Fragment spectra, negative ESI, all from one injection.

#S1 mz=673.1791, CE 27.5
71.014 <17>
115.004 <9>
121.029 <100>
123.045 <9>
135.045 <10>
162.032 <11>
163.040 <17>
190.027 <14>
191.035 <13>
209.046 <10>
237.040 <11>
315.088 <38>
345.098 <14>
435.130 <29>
Low-mass fragments fit 123.045 C7H7O2-, 115.004 C4H3O4-, 71.014 C3H3O2-. Formula candidates: C32H33O16- (score 0.48, explains 100%). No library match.

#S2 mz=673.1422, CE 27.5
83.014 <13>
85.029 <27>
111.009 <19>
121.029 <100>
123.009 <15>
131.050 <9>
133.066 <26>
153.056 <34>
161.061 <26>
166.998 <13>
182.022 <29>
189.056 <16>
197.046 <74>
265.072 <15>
Formula candidates: C31H29O17- (score 0.76, explains 100%). If right, neutral C31H30O17, [M-H]-. If C31H29O17-: fragment formulas: 197.046 C9H9O5-, 121.029 C7H5O2-. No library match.

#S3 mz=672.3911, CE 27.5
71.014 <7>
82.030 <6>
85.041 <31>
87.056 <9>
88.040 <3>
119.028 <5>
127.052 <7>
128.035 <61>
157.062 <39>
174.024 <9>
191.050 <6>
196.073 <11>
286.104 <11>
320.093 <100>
Low-mass fragments fit 157.062 C6H9N2O3-, 128.035 C5H6NO3-, 127.052 C5H7N2O2-, 87.056 C3H7N2O-, 85.041 C3H5N2O-. Formula: undetermined. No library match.

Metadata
Study organism: Glycine max
Mass spectrometer: Q Exactive
Dataset: Reference metabolome of Glycine max, several tissues, redundant spectra removed
